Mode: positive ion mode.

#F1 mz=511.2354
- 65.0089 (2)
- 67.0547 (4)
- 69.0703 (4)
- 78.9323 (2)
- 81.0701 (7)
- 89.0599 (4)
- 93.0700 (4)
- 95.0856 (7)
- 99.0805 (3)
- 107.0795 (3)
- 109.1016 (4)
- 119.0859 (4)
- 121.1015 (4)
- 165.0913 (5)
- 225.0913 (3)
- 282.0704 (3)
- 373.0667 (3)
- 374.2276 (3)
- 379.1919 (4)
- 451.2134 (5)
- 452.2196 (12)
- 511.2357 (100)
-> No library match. No formula scored well. Mass differences fit C2H4O2 to 451.2134, C5H8O4 to 379.1919. Small ions: 121.1015 C9H13+, 119.0859 C9H11+, 109.1016 C8H13+, 99.0805 C6H11O+, 95.0856 C7H11+, 93.0700 C7H9+, 89.0599 C4H9O2+, 81.0701 C6H9+, 69.0703 C5H9+, 67.0547 C5H7+. Possible markers: 89.0599 (polyethylene glycol unit). RT 334 s.

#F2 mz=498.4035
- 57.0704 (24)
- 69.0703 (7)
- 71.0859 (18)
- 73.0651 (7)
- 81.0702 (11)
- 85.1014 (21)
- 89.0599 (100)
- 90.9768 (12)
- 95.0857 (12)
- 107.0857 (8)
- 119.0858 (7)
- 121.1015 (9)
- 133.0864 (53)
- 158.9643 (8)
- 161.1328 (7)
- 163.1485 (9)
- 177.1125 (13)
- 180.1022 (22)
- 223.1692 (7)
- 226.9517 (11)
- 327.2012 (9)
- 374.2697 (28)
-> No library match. No formula scored well. Small ions: 163.1485 C12H19+, 161.1328 C12H17+, 133.0864 C6H13O3+, 121.1015 C9H13+, 119.0858 C9H11+, 107.0857 C8H11+, 95.0857 C7H11+, 89.0599 C4H9O2+, 85.1014 C6H13+, 81.0702 C6H9+, 73.0651 C4H9O+, 71.0859 C5H11+, 69.0703 C5H9+, 57.0704 C4H9+. Possible markers: 133.0864 (polyethylene glycol unit), 89.0599 (polyethylene glycol unit). RT 343 s.

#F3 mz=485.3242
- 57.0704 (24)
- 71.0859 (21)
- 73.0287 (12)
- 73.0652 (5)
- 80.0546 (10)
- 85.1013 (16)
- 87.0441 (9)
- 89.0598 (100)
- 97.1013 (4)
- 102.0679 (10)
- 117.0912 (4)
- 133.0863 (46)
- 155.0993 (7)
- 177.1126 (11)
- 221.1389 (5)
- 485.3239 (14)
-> Best ion formula, uncertain: C28H46NaO5+. This ion alone may not settle the call. RT 348 s.
Peaks: m/z 485.3239 precursor | m/z 117.0912 C6H13O2+ | m/z 97.1013 C7H13+ | m/z 87.0441 C4H7O2+ | m/z 85.1013 C6H13+ | m/z 73.0652 C4H9O+ | m/z 73.0287 C3H5O2+ | m/z 71.0859 C5H11+ | m/z 57.0704 C4H9+

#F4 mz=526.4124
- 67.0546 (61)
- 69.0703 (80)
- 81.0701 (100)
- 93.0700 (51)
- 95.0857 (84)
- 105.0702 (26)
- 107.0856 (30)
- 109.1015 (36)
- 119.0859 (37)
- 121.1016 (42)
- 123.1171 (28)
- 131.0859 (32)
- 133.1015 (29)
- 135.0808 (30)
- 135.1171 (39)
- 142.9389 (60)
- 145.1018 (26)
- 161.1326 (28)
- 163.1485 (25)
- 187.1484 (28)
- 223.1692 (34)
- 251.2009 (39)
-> Best ion formula, uncertain: C30H56NO6+. RT 347 s.
Peaks: m/z 251.2009 C16H27O2+ | m/z 223.1692 C14H23O2+ | m/z 187.1484 C14H19+ | m/z 163.1485 C12H19+ | m/z 161.1326 C12H17+ | m/z 145.1018 C11H13+ | m/z 135.1171 C10H15+ | m/z 135.0808 C9H11O+ | m/z 133.1015 C10H13+ | m/z 131.0859 C10H11+ | m/z 123.1171 C9H15+ | m/z 121.1016 C9H13+ | m/z 119.0859 C9H11+ | m/z 109.1015 C8H13+ | m/z 107.0856 C8H11+ | m/z 105.0702 C8H9+ | m/z 95.0857 C7H11+ | m/z 93.0700 C7H9+ | m/z 81.0701 C6H9+ | m/z 69.0703 C5H9+ | m/z 67.0546 C5H7+

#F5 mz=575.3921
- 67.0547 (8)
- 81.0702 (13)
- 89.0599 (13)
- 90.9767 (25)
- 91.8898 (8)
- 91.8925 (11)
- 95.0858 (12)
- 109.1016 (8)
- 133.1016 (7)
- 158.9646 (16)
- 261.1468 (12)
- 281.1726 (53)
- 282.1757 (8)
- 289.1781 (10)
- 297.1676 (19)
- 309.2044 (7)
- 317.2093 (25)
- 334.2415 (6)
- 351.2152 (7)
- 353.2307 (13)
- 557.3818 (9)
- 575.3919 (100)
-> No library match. No formula scored well. Mass differences fit H2O to 557.3818. Small ions: 133.1016 C10H13+, 109.1016 C8H13+, 95.0858 C7H11+, 89.0599 C4H9O2+, 81.0702 C6H9+, 67.0547 C5H7+. Possible markers: 89.0599 (polyethylene glycol unit). RT 339 s.

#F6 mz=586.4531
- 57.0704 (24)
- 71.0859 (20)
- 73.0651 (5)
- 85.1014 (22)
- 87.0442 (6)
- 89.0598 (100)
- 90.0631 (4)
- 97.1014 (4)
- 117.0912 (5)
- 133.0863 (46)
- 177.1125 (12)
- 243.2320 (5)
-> [M+NH4]+ of C29H60O10; a weak lead is CCCCCCCCCCCOCCOCCOCCOCCOCCOCCOCCOCCOCCO or something close to it. Class: Organooxygen compounds. RT 340 s.
Structure candidates for C29H60O10 [M+NH4]+, most likely first: 61% CCCCCCCCCCCOCCOCCOCCOCCOCCOCCOCCOCCOCCO | 39% something else
Peaks: m/z 243.2320 C15H31O2+ | m/z 177.1125 C8H17O4+ | m/z 133.0863 C6H13O3+ | m/z 117.0912 C6H13O2+ | m/z 97.1014 C7H13+ | m/z 89.0598 C4H9O2+ | m/z 87.0442 C4H7O2+ | m/z 85.1014 C6H13+ | m/z 73.0651 C4H9O+ | m/z 71.0859 C5H11+ | m/z 57.0704 C4H9+

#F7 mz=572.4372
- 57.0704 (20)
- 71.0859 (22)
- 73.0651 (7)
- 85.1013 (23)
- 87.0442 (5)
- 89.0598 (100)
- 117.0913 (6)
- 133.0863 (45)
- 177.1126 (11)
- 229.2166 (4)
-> [M+NH4]+ of C28H58O10; a weak lead is CCCCCCCCCCOCCOCCOCCOCCOCCOCCOCCOCCOCCO or something close to it. Class: Organooxygen compounds. RT 321 s.
Structure candidates for C28H58O10 [M+NH4]+, most likely first: 54% CCCCCCCCCCOCCOCCOCCOCCOCCOCCOCCOCCOCCO | 4% CC(C)CCCCCCCOCCOCCOCCOCCOCCOCCOCCOCCOCCO | 42% something else
Peaks: m/z 229.2166 C14H29O2+ | m/z 177.1126 C8H17O4+ | m/z 133.0863 C6H13O3+ | m/z 117.0913 C6H13O2+ | m/z 89.0598 C4H9O2+ | m/z 87.0442 C4H7O2+ | m/z 85.1013 C6H13+ | m/z 73.0651 C4H9O+ | m/z 71.0859 C5H11+ | m/z 57.0704 C4H9+

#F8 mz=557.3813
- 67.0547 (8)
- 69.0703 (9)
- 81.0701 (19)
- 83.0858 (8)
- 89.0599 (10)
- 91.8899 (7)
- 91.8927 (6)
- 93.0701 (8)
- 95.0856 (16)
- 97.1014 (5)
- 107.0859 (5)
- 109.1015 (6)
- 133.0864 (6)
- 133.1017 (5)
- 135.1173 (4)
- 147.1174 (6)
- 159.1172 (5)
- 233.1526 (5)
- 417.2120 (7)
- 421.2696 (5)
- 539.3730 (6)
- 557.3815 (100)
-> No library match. Tentative formulas, best first: C29H53N2O8+ 0.53. If right, neutral C29H52N2O8, [M+H]+. Under C29H53N2O8+: fragments: 159.1172 C12H15+, 147.1174 C11H15+, 135.1173 C10H15+, 133.1017 C10H13+, 109.1015 C8H13+, 107.0859 C8H11+, 97.1014 C7H13+, 95.0856 C7H11+, 93.0701 C7H9+, 83.0858 C6H11+, 81.0701 C6H9+, 69.0703 C5H9+, 67.0547 C5H7+. RT 346 s.

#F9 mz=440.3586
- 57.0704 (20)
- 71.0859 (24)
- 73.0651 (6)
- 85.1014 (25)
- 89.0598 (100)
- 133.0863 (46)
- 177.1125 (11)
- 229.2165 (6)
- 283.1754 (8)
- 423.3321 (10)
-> [M+NH4]+ of C22H46O7; a weak lead is CCCCCCCCCCOCCOCCOCCOCCOCCOCCO or something close to it. Class: Organooxygen compounds. RT 323 s.
Structure candidates for C22H46O7 [M+NH4]+, most likely first: 64% CCCCCCCCCCOCCOCCOCCOCCOCCOCCO | 6% CC(C)CCCCCCCOCCOCCOCCOCCOCCOCCO | 30% something else
Peaks: m/z 423.3321 C22H47O7+ (loss of NH3) | m/z 283.1754 C12H27O7+ | m/z 229.2165 C14H29O2+ | m/z 177.1125 C8H17O4+ | m/z 133.0863 C6H13O3+ | m/z 89.0598 C4H9O2+ | m/z 85.1014 C6H13+ | m/z 73.0651 C4H9O+ | m/z 71.0859 C5H11+ | m/z 57.0704 C4H9+

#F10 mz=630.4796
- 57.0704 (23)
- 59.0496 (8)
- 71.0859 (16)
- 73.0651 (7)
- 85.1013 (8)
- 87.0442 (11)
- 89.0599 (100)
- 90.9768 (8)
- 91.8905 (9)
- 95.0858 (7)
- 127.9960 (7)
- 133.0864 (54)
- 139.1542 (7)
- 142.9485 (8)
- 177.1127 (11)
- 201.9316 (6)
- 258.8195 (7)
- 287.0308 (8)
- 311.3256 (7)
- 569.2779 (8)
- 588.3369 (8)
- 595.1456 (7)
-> [M+NH4]+ of C31H64O11; a weak lead is CCCCCCCCCCCOCCOCCOCCOCCOCCOCCOCCOCCOCCOCCO or something close to it. Class: Organooxygen compounds. RT 340 s.
Structure candidates for C31H64O11 [M+NH4]+, most likely first: 56% CCCCCCCCCCCOCCOCCOCCOCCOCCOCCOCCOCCOCCOCCO | 44% something else
Peaks: m/z 177.1127 C8H17O4+ | m/z 133.0864 C6H13O3+ | m/z 95.0858 C7H11+ | m/z 89.0599 C4H9O2+ | m/z 87.0442 C4H7O2+ | m/z 85.1013 C6H13+ | m/z 73.0651 C4H9O+ | m/z 71.0859 C5H11+ | m/z 59.0496 C3H7O+ | m/z 57.0704 C4H9+

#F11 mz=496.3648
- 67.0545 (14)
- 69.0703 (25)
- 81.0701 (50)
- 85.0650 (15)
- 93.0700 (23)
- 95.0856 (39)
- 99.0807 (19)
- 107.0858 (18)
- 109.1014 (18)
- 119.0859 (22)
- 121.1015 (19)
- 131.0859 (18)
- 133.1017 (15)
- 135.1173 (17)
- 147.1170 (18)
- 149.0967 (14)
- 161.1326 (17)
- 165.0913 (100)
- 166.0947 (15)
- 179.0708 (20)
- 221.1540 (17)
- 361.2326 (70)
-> Best ion formula, uncertain: C28H50NO6+. This scan alone may not settle the call. RT 308 s.
Peaks: m/z 221.1540 C14H21O2+ | m/z 179.0708 C10H11O3+ | m/z 165.0913 C10H13O2+ | m/z 161.1326 C12H17+ | m/z 149.0967 C10H13O+ | m/z 147.1170 C11H15+ | m/z 135.1173 C10H15+ | m/z 133.1017 C10H13+ | m/z 131.0859 C10H11+ | m/z 121.1015 C9H13+ | m/z 119.0859 C9H11+ | m/z 109.1014 C8H13+ | m/z 107.0858 C8H11+ | m/z 99.0807 C6H11O+ | m/z 95.0856 C7H11+ | m/z 93.0700 C7H9+ | m/z 85.0650 C5H9O+ | m/z 81.0701 C6H9+ | m/z 69.0703 C5H9+ | m/z 67.0545 C5H7+

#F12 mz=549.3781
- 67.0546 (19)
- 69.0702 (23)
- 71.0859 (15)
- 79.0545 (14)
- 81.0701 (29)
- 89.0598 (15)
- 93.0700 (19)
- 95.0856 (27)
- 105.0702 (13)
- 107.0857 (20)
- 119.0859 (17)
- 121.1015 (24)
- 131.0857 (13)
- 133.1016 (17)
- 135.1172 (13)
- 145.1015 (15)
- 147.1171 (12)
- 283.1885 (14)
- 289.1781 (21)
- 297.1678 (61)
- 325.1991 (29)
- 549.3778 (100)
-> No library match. Tentative formulas, best first: C30H54NaO7+ 0.11. Small ions: 147.1171 C11H15+, 145.1015 C11H13+, 135.1172 C10H15+, 133.1016 C10H13+, 131.0857 C10H11+, 121.1015 C9H13+, 119.0859 C9H11+, 107.0857 C8H11+, 105.0702 C8H9+, 95.0856 C7H11+, 93.0700 C7H9+, 89.0598 C4H9O2+, 81.0701 C6H9+, 79.0545 C6H7+, 71.0859 C5H11+, 69.0702 C5H9+, 67.0546 C5H7+. Possible markers: 89.0598 (polyethylene glycol unit). RT 346 s.

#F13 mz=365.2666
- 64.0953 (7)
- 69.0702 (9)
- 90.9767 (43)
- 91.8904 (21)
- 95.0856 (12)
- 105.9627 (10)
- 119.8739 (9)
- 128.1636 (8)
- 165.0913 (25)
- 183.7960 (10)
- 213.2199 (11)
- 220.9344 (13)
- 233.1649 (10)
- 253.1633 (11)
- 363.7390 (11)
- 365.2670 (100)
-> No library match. No formula scored well. Small ions: 95.0856 C7H11+, 69.0702 C5H9+. RT 318 s.

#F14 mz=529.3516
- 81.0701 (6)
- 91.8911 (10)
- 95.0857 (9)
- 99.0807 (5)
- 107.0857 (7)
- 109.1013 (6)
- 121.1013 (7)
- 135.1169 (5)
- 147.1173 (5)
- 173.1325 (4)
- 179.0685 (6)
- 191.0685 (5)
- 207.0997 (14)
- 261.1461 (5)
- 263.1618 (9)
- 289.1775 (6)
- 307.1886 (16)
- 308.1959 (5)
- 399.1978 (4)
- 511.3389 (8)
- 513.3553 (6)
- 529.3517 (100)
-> Best ion formula, uncertain: C30H50NaO6+. RT 339 s.
Peaks: m/z 529.3517 precursor | m/z 511.3389 C30H48NaO5+ (loss of H2O) | m/z 307.1886 C16H28NaO4+ | m/z 289.1775 C16H26NaO3+ | m/z 263.1618 C14H24NaO3+ | m/z 261.1461 C14H22NaO3+ | m/z 207.0997 C10H16NaO3+ | m/z 191.0685 C9H12NaO3+ | m/z 179.0685 C8H12NaO3+ | m/z 173.1325 C13H17+ | m/z 147.1173 C11H15+ | m/z 135.1169 C10H15+ | m/z 121.1013 C9H13+ | m/z 109.1013 C8H13+ | m/z 107.0857 C8H11+ | m/z 99.0807 C6H11O+ | m/z 95.0857 C7H11+ | m/z 81.0701 C6H9+

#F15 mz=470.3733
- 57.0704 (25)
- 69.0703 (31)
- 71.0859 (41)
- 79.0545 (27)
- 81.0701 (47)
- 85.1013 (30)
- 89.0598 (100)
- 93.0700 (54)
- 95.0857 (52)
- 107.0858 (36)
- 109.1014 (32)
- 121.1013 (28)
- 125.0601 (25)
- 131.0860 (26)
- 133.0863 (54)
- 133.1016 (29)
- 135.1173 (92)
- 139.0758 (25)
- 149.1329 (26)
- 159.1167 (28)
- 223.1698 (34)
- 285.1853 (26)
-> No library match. No formula scored well. Small ions: 159.1167 C12H15+, 149.1329 C11H17+, 139.0758 C8H11O2+, 135.1173 C10H15+, 133.1016 C10H13+, 133.0863 C6H13O3+, 131.0860 C10H11+, 125.0601 C7H9O2+, 121.1013 C9H13+, 109.1014 C8H13+, 107.0858 C8H11+, 95.0857 C7H11+, 93.0700 C7H9+, 89.0598 C4H9O2+, 85.1013 C6H13+, 81.0701 C6H9+, 79.0545 C6H7+, 71.0859 C5H11+, 69.0703 C5H9+, 57.0704 C4H9+. Possible markers: 133.0863 (polyethylene glycol unit), 89.0598 (polyethylene glycol unit). RT 305 s.

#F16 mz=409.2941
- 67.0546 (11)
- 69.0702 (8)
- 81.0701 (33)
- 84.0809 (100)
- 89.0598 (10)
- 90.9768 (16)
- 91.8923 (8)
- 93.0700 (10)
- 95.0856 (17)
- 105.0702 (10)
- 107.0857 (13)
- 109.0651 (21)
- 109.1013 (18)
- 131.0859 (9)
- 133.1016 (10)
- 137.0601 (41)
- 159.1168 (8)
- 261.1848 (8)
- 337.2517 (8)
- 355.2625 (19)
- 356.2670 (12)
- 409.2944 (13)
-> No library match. No formula scored well. Mass differences fit 3 H2O to 355.2625. Small ions: 159.1168 C12H15+, 133.1016 C10H13+, 131.0859 C10H11+, 109.1013 C8H13+, 109.0651 C7H9O+, 107.0857 C8H11+, 105.0702 C8H9+, 95.0856 C7H11+, 93.0700 C7H9+, 89.0598 C4H9O2+, 84.0809 C5H10N+, 81.0701 C6H9+, 69.0702 C5H9+, 67.0546 C5H7+. Possible markers: 84.0809 (lysine or pipecolate immonium). RT 313 s.

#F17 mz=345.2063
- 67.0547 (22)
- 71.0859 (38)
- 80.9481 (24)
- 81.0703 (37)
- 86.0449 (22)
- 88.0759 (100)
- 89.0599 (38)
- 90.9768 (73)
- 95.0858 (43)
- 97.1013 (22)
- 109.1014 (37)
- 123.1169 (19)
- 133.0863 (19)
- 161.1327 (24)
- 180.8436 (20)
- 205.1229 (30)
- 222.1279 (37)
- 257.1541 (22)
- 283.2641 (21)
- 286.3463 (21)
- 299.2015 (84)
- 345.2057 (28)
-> Ion formula C21H29O4+; adduct and structure open. RT 320 s.
Peaks: m/z 345.2057 precursor | m/z 299.2015 C20H27O2+ (loss of CH2O2) | m/z 257.1541 C17H21O2+ (loss of C4H8O2) | m/z 205.1229 C13H17O2+ | m/z 161.1327 C12H17+ | m/z 123.1169 C9H15+ | m/z 109.1014 C8H13+ | m/z 97.1013 C7H13+ | m/z 95.0858 C7H11+ | m/z 81.0703 C6H9+ | m/z 71.0859 C5H11+ | m/z 67.0547 C5H7+

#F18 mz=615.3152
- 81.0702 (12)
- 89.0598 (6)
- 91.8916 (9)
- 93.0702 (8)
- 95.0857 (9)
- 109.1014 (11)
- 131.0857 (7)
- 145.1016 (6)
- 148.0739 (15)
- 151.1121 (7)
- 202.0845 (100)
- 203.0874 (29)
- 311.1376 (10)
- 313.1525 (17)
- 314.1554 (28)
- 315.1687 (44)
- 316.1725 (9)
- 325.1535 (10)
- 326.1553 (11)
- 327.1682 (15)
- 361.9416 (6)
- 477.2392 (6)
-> Ion C33H44N4NaO6+, likely [M+Na]+ of C33H44N4O6; structure open. Class: Tetrapyrroles and derivatives. This scan alone may not settle the call. RT 347 s.
Structure candidates for C33H44N4O6 [M+Na]+, most likely first: 12% C=CC1=C(C)C(Cc2[nH]c(CC3=C(CCC(=O)O)C(C)C(=CC4NC(=O)C(C)C4CC)N3)c(CCC(=O)O)c2C)NC1=O | 88% something else
Peaks: m/z 326.1553 C23H20NO+ | m/z 325.1535 C17H22N2NaO3+ | m/z 315.1687 C16H24N2NaO3+ | m/z 314.1554 C22H20NO+ | m/z 311.1376 C16H20N2NaO3+ | m/z 202.0845 C10H13NNaO2+ | m/z 151.1121 C10H15O+ | m/z 148.0739 C7H11NNaO+ | m/z 145.1016 C11H13+ | m/z 131.0857 C10H11+ | m/z 109.1014 C8H13+ | m/z 95.0857 C7H11+ | m/z 93.0702 C7H9+ | m/z 81.0702 C6H9+

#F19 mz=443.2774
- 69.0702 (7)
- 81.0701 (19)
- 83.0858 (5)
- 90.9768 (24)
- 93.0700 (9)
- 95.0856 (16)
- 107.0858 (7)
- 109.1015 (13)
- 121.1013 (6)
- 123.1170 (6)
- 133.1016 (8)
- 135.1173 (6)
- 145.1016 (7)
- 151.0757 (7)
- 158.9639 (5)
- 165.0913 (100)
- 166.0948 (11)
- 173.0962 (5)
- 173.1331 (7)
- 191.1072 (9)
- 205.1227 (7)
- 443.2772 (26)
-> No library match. Tentative formulas, best first: C20H44O8P+ 0.13. Small ions: 173.1331 C13H17+, 145.1016 C11H13+, 135.1173 C10H15+, 133.1016 C10H13+, 123.1170 C9H15+, 121.1013 C9H13+, 109.1015 C8H13+, 107.0858 C8H11+, 95.0856 C7H11+, 93.0700 C7H9+, 83.0858 C6H11+, 81.0701 C6H9+, 69.0702 C5H9+. RT 342 s.

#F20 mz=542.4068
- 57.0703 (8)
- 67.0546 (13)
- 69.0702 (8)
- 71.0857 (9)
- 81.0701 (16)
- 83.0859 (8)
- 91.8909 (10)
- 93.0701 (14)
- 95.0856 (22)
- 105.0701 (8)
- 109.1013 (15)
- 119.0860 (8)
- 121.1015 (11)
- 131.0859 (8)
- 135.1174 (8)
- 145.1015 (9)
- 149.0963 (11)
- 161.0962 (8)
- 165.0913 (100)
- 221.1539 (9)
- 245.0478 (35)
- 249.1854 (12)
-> Ion C30H56NO7+, likely [M+NH4]+ of C30H52O7; structure open. This scan alone may not settle the call. RT 315 s.
Structure candidates for C30H52O7 [M+NH4]+, most likely first: 9% Cubensic acid, CCC(C)CC(C=C(C)C(O)C(C)C=CC(O)C(C)C=CC(O)C(C)C=C(C)C(O)C(C)C(=O)O)CO | 9% C=CC(C=C(O)C(O)C(C)C=CC(O)C(C)CCC(O)C(C)C=C(C)C(O)C(C)C(=O)O)CC(C)CC | 82% something else
Peaks: m/z 249.1854 C16H25O2+ | m/z 221.1539 C14H21O2+ | m/z 165.0913 C10H13O2+ | m/z 161.0962 C11H13O+ | m/z 149.0963 C10H13O+ | m/z 145.1015 C11H13+ | m/z 135.1174 C10H15+ | m/z 131.0859 C10H11+ | m/z 121.1015 C9H13+ | m/z 119.0860 C9H11+ | m/z 109.1013 C8H13+ | m/z 105.0701 C8H9+ | m/z 95.0856 C7H11+ | m/z 93.0701 C7H9+ | m/z 83.0859 C6H11+ | m/z 81.0701 C6H9+ | m/z 71.0857 C5H11+ | m/z 69.0702 C5H9+ | m/z 67.0546 C5H7+ | m/z 57.0703 C4H9+

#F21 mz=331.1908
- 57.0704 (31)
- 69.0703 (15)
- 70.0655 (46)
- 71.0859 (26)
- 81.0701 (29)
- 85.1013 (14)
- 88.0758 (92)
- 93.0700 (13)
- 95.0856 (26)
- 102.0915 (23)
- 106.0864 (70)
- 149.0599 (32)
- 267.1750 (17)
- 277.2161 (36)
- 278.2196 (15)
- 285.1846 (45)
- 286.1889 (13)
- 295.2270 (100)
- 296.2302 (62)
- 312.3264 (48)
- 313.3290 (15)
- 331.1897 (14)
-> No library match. No formula scored well. Mass differences fit CH2O2 to 285.1846, CH2O2 + H2O to 267.1750. Small ions: 106.0864 C4H12NO2+, 102.0915 C5H12NO+, 95.0856 C7H11+, 93.0700 C7H9+, 88.0758 C4H10NO+, 85.1013 C6H13+, 81.0701 C6H9+, 71.0859 C5H11+, 70.0655 C4H8N+, 69.0703 C5H9+, 57.0704 C4H9+. Possible markers: 70.0655 (proline immonium). RT 309 s.

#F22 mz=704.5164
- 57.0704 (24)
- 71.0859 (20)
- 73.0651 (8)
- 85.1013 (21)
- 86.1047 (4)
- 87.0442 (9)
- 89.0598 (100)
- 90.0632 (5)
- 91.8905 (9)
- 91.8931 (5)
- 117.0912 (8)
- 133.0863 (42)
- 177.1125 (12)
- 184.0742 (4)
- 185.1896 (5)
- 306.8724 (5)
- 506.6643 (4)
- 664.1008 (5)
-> [M+NH4]+ of C34H70O13; a weak lead is CCCCCCCCCCOCCOCCOCCOCCOCCOCCOCCOCCOCCOCCOCCOCCO or something close to it. RT 319 s.
Structure candidates for C34H70O13 [M+NH4]+, most likely first: 56% CCCCCCCCCCOCCOCCOCCOCCOCCOCCOCCOCCOCCOCCOCCOCCO | 44% something else
Peaks: m/z 185.1896 C12H25O+ | m/z 177.1125 C8H17O4+ | m/z 133.0863 C6H13O3+ | m/z 117.0912 C6H13O2+ | m/z 89.0598 C4H9O2+ | m/z 87.0442 C4H7O2+ | m/z 85.1013 C6H13+ | m/z 73.0651 C4H9O+ | m/z 71.0859 C5H11+ | m/z 57.0704 C4H9+

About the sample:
Organism or sample type: Homo sapiens
MS platform: Q Exactive
Study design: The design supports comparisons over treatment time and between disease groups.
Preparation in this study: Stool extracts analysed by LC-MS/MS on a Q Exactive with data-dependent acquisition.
Clinical group: inflammatory bowel disease
Material: feces
Time: week 4
Dataset: Untargeted Metabolomics Samples UCSD
Accession: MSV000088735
